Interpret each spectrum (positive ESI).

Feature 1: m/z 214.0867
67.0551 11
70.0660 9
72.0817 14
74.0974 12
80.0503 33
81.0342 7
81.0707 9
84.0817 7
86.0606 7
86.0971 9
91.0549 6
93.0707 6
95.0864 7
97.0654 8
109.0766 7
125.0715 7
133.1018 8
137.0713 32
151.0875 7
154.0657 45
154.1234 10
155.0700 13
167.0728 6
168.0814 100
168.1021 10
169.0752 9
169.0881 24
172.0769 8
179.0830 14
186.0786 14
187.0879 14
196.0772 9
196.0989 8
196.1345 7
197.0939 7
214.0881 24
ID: Ion C13H12NO2+, likely [M+H]+ of C13H11NO2; structure open. Estimated probability 0.78. RT 415 s.
Fragment ions: 214.0881 C13H12NO2+ precursor; 196.0772 C13H10NO+ (loss of H2O); 172.0769 C11H10NO+ (loss of C2H2O); 168.0814 C12H10N+ (loss of CH2O2); 154.0657 C11H8N+ (loss of C2H4O2); 93.0707 C7H9+; 91.0549 C7H7+; 81.0342 C5H5O+; 80.0503 C5H6N+; 67.0551 C5H7+

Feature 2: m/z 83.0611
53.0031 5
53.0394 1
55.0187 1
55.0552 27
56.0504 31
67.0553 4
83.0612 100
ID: Tentative composition C4H7N2+. RT 411 s.

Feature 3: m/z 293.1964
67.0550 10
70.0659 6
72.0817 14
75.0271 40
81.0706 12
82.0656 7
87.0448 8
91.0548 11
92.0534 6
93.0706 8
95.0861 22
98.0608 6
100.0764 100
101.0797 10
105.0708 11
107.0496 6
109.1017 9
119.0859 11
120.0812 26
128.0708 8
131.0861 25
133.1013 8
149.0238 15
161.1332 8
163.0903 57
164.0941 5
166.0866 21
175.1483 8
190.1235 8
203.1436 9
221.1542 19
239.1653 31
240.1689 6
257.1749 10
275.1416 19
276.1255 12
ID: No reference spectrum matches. Formula: undetermined. Precursor loses 3 H2O to 239.1653. Low-mass fragments fit 128.0708 C6H10NO2+, 120.0812 C8H10N+, 100.0764 C5H10NO+, 98.0608 C5H8NO+, 93.0706 C7H9+, 91.0548 C7H7+, 87.0448 C4H7O2+, 82.0656 C5H8N+, 81.0706 C6H9+, 70.0659 C4H8N+, 67.0550 C5H7+. Commonly read as 120.0812 (phenylalanine immonium), though other structures fit. RT 410 s.

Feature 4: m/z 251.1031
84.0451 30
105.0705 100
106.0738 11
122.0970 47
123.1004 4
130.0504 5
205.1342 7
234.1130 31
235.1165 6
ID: Tentative composition C12H15N2O4+. Estimated probability 0.81. RT 413 s.
Fragment ions: 130.0504 C5H8NO3+; 122.0970 C8H12N+; 105.0705 C8H9+; 84.0451 C4H6NO+

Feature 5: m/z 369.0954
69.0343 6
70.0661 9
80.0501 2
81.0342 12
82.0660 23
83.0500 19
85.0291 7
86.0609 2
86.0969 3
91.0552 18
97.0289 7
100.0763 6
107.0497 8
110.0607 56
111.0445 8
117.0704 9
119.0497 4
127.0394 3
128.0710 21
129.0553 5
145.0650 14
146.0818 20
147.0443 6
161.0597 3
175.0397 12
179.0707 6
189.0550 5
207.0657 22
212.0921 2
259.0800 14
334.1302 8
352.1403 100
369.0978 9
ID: Likely metal adduct ion. Estimated probability 0.55. RT 412 s.

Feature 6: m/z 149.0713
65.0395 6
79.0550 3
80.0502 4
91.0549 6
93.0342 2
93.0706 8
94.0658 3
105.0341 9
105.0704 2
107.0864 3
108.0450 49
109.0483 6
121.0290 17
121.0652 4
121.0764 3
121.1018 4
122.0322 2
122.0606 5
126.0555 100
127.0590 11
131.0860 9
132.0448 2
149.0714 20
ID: Tentative composition C8H9N2O+. RT 415 s.

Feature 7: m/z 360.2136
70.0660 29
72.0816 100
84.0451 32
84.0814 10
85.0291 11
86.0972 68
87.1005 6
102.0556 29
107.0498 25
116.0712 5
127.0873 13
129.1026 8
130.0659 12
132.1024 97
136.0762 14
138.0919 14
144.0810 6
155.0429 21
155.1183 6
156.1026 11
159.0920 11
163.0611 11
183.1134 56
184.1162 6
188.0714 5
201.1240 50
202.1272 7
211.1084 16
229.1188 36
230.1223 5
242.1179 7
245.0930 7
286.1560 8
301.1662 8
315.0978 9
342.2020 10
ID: [M+H]+ of C16H29N3O6; a weak lead is Glu-Val-Leu, CC(C)CC(NC(=O)C(NC(=O)C(N)CCC(=O)O)C(C)C)C(=O)O or something close to it. Estimated probability 0.52. RT 415 s.
Ranked candidates for C16H29N3O6 [M+H]+: Glu-Val-Leu, CC(C)CC(NC(=O)C(NC(=O)C(N)CCC(=O)O)C(C)C)C(=O)O, p=30%; Glu-Val-Ile, CCC(C)C(NC(=O)C(NC(=O)C(N)CCC(=O)O)C(C)C)C(=O)O, p=5%; other, p=65%
Fragment ions: 301.1662 C15H25O6+ (loss of CH5N3); 242.1179 C15H16NO2+; 229.1188 C10H17N2O4+; 211.1084 C10H15N2O3+; 201.1240 C9H17N2O3+; 188.0714 C11H10NO2+; 183.1134 C9H15N2O2+; 163.0611 C6H11O5+; 159.0920 C10H11N2+; 156.1026 C8H14NO2+; 155.1183 C8H15N2O+; 144.0810 C10H10N+; 138.0919 C8H12NO+; 136.0762 C8H10NO+; 132.1024 C6H14NO2+; 130.0659 C9H8N+; 129.1026 C6H13N2O+; 127.0873 C6H11N2O+; 116.0712 C5H10NO2+; 107.0498 C7H7O+; 102.0556 C4H8NO2+; 86.0972 C5H12N+; 85.0291 C4H5O2+; 84.0814 C5H10N+; 84.0451 C4H6NO+; 72.0816 C4H10N+; 70.0660 C4H8N+

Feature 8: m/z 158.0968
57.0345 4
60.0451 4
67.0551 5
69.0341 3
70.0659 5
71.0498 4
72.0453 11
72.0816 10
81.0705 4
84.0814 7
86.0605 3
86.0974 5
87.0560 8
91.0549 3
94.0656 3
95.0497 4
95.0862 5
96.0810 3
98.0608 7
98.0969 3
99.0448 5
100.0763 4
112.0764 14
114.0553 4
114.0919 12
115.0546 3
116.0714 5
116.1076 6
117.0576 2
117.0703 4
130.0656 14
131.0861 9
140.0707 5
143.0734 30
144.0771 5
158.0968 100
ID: The ion is C11H12N+. May be an in-source fragment. RT 415 s.

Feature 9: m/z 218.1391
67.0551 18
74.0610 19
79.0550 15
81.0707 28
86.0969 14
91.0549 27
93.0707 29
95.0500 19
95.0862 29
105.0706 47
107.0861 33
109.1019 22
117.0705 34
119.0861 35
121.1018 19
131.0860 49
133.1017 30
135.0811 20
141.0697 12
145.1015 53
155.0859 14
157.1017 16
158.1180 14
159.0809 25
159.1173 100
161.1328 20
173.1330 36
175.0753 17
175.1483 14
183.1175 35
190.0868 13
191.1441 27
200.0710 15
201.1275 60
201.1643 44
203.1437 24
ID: Tentative composition C10H20NO4+. This spectrum alone may not be enough to confirm it. RT 410 s.

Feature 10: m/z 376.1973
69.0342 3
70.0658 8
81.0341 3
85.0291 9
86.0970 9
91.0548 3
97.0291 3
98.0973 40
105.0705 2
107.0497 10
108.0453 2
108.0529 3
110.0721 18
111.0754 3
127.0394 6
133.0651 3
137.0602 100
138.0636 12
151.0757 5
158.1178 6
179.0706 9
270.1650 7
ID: Tentative composition C17H30NO8+. This ion alone may not settle the call. Estimated probability 0.77. RT 411 s.
Fragment ions: 179.0706 C10H11O3+; 158.1178 C8H16NO2+; 151.0757 C9H11O2+; 137.0602 C8H9O2+; 127.0394 C6H7O3+; 107.0497 C7H7O+; 98.0973 C6H12N+; 86.0970 C5H12N+; 85.0291 C4H5O2+; 70.0658 C4H8N+

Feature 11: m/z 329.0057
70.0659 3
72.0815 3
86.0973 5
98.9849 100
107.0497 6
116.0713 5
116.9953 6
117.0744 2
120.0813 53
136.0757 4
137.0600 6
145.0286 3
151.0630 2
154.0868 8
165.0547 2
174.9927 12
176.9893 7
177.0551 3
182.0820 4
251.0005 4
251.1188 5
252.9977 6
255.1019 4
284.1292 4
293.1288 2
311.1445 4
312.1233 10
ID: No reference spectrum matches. Formula: undetermined. Low-mass fragments fit 120.0813 C8H10N+, 116.0713 C5H10NO2+, 107.0497 C7H7O+, 86.0973 C5H12N+. Commonly read as 120.0813 (phenylalanine immonium), though other structures fit. RT 410 s.

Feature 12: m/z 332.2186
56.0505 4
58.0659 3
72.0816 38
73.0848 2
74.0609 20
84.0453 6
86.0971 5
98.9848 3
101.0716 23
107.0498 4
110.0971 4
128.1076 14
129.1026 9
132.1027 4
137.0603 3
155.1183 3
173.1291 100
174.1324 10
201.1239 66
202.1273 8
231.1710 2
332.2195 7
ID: Ion C15H30N3O5+, likely [M+H]+ of C15H29N3O5; structure open. Estimated probability 0.95. RT 414 s.
Ranked candidates for C15H29N3O5 [M+H]+: Thr-Val-Leu, CC(C)CC(NC(=O)C(NC(=O)C(N)C(C)O)C(C)C)C(=O)O, p=20%; Thr-Val-Ile, CCC(C)C(NC(=O)C(NC(=O)C(N)C(C)O)C(C)C)C(=O)O, p=14%; other, p=66%
Fragment ions: 332.2195 C15H30N3O5+ precursor; 201.1239 C9H17N2O3+; 173.1291 C8H17N2O2+; 132.1027 C6H14NO2+; 129.1026 C6H13N2O+; 128.1076 C7H14NO+; 110.0971 C7H12N+; 101.0716 C4H9N2O+; 86.0971 C5H12N+; 84.0453 C4H6NO+; 74.0609 C3H8NO+; 72.0816 C4H10N+; 56.0505 C3H6N+

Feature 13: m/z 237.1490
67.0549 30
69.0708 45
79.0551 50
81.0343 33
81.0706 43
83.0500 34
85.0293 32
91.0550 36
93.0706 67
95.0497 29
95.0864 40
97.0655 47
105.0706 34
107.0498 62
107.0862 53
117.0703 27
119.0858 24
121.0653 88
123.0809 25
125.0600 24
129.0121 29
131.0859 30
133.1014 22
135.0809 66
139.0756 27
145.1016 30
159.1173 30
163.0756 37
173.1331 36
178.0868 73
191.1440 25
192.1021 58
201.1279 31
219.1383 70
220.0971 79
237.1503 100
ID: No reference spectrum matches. Formula: undetermined. Precursor loses H2O to 219.1383, 2 H2O to 201.1279, CH2O2 to 191.1440, CH2O2 + H2O to 173.1331. Low-mass fragments fit 173.1331 C13H17+, 159.1173 C12H15+, 145.1016 C11H13+, 135.0809 C9H11O+, 133.1014 C10H13+, 131.0859 C10H11+, 125.0600 C7H9O2+, 123.0809 C8H11O+, 121.0653 C8H9O+, 119.0858 C9H11+, 117.0703 C9H9+, 107.0862 C8H11+, 107.0498 C7H7O+, 105.0706 C8H9+, 97.0655 C6H9O+, 95.0864 C7H11+, 95.0497 C6H7O+, 93.0706 C7H9+, 91.0550 C7H7+, 85.0293 C4H5O2+, 83.0500 C5H7O+, 81.0706 C6H9+, 81.0343 C5H5O+, 79.0551 C6H7+, 67.0549 C5H7+. Commonly read as 91.0550 (benzyl or tropylium), though other structures fit. RT 414 s.

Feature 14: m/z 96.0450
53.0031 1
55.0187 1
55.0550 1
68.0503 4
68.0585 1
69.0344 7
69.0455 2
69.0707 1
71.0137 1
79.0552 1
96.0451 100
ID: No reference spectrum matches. Formula: undetermined. Precursor loses HCN to 69.0344, CO to 68.0503. Low-mass fragments fit 68.0503 C4H6N+. RT 411 s.

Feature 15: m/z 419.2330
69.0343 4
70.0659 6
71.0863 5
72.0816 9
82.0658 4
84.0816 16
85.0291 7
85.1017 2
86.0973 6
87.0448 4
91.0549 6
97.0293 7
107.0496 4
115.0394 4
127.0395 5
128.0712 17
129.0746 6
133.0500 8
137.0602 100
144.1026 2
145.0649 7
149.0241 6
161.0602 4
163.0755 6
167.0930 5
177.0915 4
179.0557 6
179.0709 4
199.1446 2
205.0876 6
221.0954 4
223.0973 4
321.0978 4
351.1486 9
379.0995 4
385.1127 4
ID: Tentative composition C18H35N4O5S+. This spectrum alone may not be enough to confirm it. Estimated probability 0.54. RT 413 s.
Fragment ions: 223.0973 C12H15O4+; 205.0876 C12H13O3+; 163.0755 C10H11O2+; 149.0241 C8H5O3+; 145.0649 C10H9O+; 137.0602 C8H9O2+; 133.0500 C5H9O4+; 128.0712 C6H10NO2+; 127.0395 C6H7O3+; 115.0394 C5H7O3+; 97.0293 C5H5O2+; 91.0549 C7H7+; 86.0973 C5H12N+; 85.0291 C4H5O2+; 84.0816 C5H10N+; 82.0658 C5H8N+; 72.0816 C4H10N+; 71.0863 C5H11+; 70.0659 C4H8N+

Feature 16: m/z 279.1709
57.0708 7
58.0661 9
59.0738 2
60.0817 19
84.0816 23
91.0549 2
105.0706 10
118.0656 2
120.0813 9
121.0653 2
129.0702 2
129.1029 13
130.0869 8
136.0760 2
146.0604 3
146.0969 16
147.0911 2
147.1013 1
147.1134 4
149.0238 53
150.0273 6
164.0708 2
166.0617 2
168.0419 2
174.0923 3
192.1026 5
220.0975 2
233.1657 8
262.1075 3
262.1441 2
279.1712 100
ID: Ion C15H23N2O3+, likely [M]+ of C15H23N2O3; structure open. Likely class: Carboxylic acids and derivatives. Estimated probability 0.80. RT 413 s.
Ranked candidates for C15H23N2O3 [M]+: CC(C(=O)NC(Cc1ccccc1)C(=O)O)[N+](C)(C)C (in silico), p=16%; other, p=84%
Fragment ions: 279.1712 C15H23N2O3+ precursor; 233.1657 C14H21N2O+ (loss of CH2O2); 220.0975 C12H14NO3+ (loss of C3H9N); 192.1026 C11H14NO2+ (loss of C4H9NO); 174.0923 C11H12NO+; 149.0238 C8H5O3+; 147.1134 C6H15N2O2+; 146.0969 C10H12N+; 146.0604 C9H8NO+; 130.0869 C6H12NO2+; 129.1029 C6H13N2O+; 129.0702 C10H9+; 121.0653 C8H9O+; 120.0813 C8H10N+; 118.0656 C8H8N+; 105.0706 C8H9+; 84.0816 C5H10N+; 60.0817 C3H10N+; 58.0661 C3H8N+; 57.0708 C4H9+

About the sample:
Organism: Cyrtopodium glutiniferum
Mass spectrometer: Q Exactive Plus
Preparation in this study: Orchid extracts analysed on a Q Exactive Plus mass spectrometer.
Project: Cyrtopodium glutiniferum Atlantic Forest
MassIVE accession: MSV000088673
